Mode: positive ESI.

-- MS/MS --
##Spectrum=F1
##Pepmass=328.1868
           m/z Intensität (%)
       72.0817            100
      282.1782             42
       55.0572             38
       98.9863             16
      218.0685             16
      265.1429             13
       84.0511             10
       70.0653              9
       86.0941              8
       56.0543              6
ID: Low-mass fragments fit 72.0817 C4H10N+, 70.0653 C4H8N+. No formula scored well. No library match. tR 619 s.

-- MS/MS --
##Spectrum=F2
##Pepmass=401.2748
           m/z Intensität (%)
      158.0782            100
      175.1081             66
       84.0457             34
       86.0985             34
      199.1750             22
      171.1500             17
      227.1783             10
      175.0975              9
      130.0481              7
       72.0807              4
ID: Ion C19H37N4O5+, likely [M+H]+ of C19H36N4O5; structure open. tR 620 s.

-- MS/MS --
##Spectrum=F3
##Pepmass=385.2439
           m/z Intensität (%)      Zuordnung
      215.1401            100  C10H19N2O3+
       70.0675             40
      143.1165             22
       86.0947              8
      169.1328              6    C9H17N2O+
ID: Ion C18H33N4O5+, likely [M+H]+ of C18H32N4O5; structure open. Estimated probability 0.81. tR 621 s.
Possible structures for C18H32N4O5 [M+H]+ (probability): CCC(C)C(NC(=O)CN)C(=O)N1CCCC1C(=O)NC(C(=O)O)C(C)C (in silico) 0.07; CCCC(NC(=O)C1CCCN1C(=O)C(NC(=O)CN)C(C)CC)C(=O)O (in silico) 0.04; CC(C)CC(NC(=O)CN)C(=O)N1CCCC1C(=O)NC(C(=O)O)C(C)C (in silico) 0.04; CC(=O)NC(CCCCN)C(=O)N1CCCC1C(=O)NC(C(=O)O)C(C)C (in silico) 0.03; other 0.82

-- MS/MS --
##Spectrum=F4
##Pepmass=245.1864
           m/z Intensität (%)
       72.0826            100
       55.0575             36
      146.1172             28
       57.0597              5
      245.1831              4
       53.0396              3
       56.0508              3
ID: Tentative composition C12H25N2O3+. A better scan would help confirm this. Much of the strong signal is not assigned to this ion. tR 622 s.

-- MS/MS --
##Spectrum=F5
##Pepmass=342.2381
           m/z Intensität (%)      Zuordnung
      229.1546            100  C11H21N2O3+
       70.0684             50
      197.1282             37  C10H17N2O2+
       86.0988             27
       84.0463             14
      129.0646             14
       72.0828             11
      118.0854              9    C5H12NO2+
      183.1477              7
       69.0730              5
ID: Ion C17H32N3O4+, likely [M+H]+ of C17H31N3O4; structure open. Estimated probability 0.80. tR 622 s.
Possible structures for C17H31N3O4 [M+H]+ (probability): diprotin A, CCC(C)C(N)C(=O)N1CCCC1C(=O)NC(C(=O)O)C(C)CC 0.24; other 0.76

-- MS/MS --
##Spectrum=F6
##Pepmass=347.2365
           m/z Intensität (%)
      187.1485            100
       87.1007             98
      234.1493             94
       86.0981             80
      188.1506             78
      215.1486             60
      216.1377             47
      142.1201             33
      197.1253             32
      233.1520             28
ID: Ion formula C16H32N3O5+; adduct and structure open. What was isolated is the M+1 isotope of that ion. tR 622 s.

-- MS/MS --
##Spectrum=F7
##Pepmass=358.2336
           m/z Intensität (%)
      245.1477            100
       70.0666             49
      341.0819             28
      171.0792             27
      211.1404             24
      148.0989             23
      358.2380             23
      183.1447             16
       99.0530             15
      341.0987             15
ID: Tentative composition C17H32N3O5+. A better scan would help confirm this. tR 622 s.

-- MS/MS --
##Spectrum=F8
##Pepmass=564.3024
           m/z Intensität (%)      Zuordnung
      279.1351            100  C14H19N2O4+
      564.3049             16 C27H42N5O8+ precursor
       70.0670             11
      378.2042              7  C19H28N3O5+
      268.1642              5
       72.0823              5
      383.2295              3
      169.0970              3
      187.1080              3
ID: Tentatively CC(C)C(NC(=O)C(N)CO)C(=O)NC(C(=O)N1CCCC1C(=O)NC(Cc1ccc(O)cc1)C(=O)O)C(C)C or a related isomer (C27H41N5O8, [M+H]+). Likely class: Polypeptides. Estimated probability 0.52. tR 622 s.
Possible structures for C27H41N5O8 [M+H]+ (probability): CC(C)C(NC(=O)C(N)CO)C(=O)NC(C(=O)N1CCCC1C(=O)NC(Cc1ccc(O)cc1)C(=O)O)C(C)C 0.13; CC(C)C(N)C(=O)NC(CO)C(=O)NC(C(=O)N1CCCC1C(=O)NC(Cc1ccc(O)cc1)C(=O)O)C(C)C (in silico) 0.09; other 0.78

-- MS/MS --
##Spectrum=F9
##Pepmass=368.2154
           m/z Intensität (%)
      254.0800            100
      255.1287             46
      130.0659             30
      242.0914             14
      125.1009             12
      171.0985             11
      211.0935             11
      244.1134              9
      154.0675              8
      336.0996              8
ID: Ion formula C16H31N3NaO5+; adduct and structure open. Another ion of the same compound would help confirm this. Much of the strong signal is not assigned to this ion. tR 623 s.

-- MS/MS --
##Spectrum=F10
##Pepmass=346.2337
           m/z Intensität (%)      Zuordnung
       86.0963            100      C5H12N+
      187.1441             84   C9H19N2O2+
      233.1536             77    C15H21O2+
      215.1389             40  C10H19N2O3+
       74.0632             37
      142.1246             27
      132.1036             23
      243.1432             21
      169.1349             17    C9H17N2O+
      152.1021             17   C4H14N3O3+
ID: Tentatively Thr-Leu-Ile, CCC(C)C(NC(=O)C(CC(C)C)NC(=O)C(N)C(C)O)C(=O)O or a related isomer (C16H31N3O5, [M+H]+). Likely class: Polypeptides. Estimated probability 0.52. tR 624 s.
Possible structures for C16H31N3O5 [M+H]+ (probability): Thr-Ile-Ile, CCC(C)C(NC(=O)C(NC(=O)C(N)C(C)O)C(C)CC)C(=O)O 0.13; Thr-Ile-Leu, CCC(C)C(NC(=O)C(N)C(C)O)C(=O)NC(CC(C)C)C(=O)O 0.07; Thr-Leu-Ile, CCC(C)C(NC(=O)C(CC(C)C)NC(=O)C(N)C(C)O)C(=O)O 0.05; other 0.75

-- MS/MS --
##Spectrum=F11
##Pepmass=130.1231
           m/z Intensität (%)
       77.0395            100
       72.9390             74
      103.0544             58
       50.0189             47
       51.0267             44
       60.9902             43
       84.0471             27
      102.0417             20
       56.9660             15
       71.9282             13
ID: Tentative composition C7H16NO+. Much of the strong signal is not assigned to this ion. tR 626 s.

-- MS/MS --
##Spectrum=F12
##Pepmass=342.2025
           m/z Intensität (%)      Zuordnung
      229.1550            100  C11H21N2O3+
      197.1283             73  C10H17N2O2+
       86.0969             42      C5H12N+
       70.0674             40
       84.0455             39      C4H6NO+
       72.0828             36
      129.0640             27
      118.0853             18    C5H12NO2+
      169.1352             13
      183.1507             12   C10H19N2O+
ID: Ion C16H28N3O5+, likely [M+H]+ of C16H27N3O5; structure open. Estimated probability 0.88. tR 626 s.

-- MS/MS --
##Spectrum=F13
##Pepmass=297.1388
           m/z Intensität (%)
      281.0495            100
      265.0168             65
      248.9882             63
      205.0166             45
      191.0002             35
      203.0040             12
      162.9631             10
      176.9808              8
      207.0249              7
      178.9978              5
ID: Likely siloxane background ion. Estimated probability 0.95. tR 627 s.

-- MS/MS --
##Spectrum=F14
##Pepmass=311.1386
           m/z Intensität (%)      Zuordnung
      207.0330            100
      167.0634             22
      183.0963             21
      221.0893             19
      252.1026             14 C16H14NO2+ loss of C2H5NO
       98.9702              9
       79.0534              8        C6H7+
       73.0456              4
ID: Tentative composition C18H19N2O3+. Estimated probability 0.52. tR 627 s.

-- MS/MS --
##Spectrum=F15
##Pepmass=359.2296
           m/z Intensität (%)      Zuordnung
       86.0983            100
      212.0927             52   C10H14NO4+
      211.1038             45   C5H15N4O5+
      166.0870             45    C9H12NO2+
      228.1295             39
      342.2028             37 C16H28N3O5+ loss of NH3
      246.1463             35  C10H20N3O4+
      296.1979             29 C15H26N3O3+ loss of CH5NO2
      141.1046             28
      229.1135             27
ID: Ion C16H31N4O5+, likely [M+H]+ of C16H30N4O5; structure open. Estimated probability 0.79. tR 628 s.
Possible structures for C16H30N4O5 [M+H]+ (probability): Leu-Asn-Ile, CCC(C)C(NC(=O)C(CC(N)=O)NC(=O)C(N)CC(C)C)C(=O)O 0.18; Asn-Ile-Ile, CCC(C)C(NC(=O)C(NC(=O)C(N)CC(N)=O)C(C)CC)C(=O)O 0.13; Ile-Asn-Leu, CCC(C)C(N)C(=O)NC(CC(N)=O)C(=O)NC(CC(C)C)C(=O)O 0.12; Ile-Asn-Ile, CCC(C)C(N)C(=O)NC(CC(N)=O)C(=O)NC(C(=O)O)C(C)CC 0.11; Leu-Asn-Leu, CC(C)CC(N)C(=O)NC(CC(N)=O)C(=O)NC(CC(C)C)C(=O)O 0.06; other 0.40

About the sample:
Source given for the study: vinegar
MS platform: Agilent 5977B,  TripleTOF5600
Material: commercial vinegar
Title: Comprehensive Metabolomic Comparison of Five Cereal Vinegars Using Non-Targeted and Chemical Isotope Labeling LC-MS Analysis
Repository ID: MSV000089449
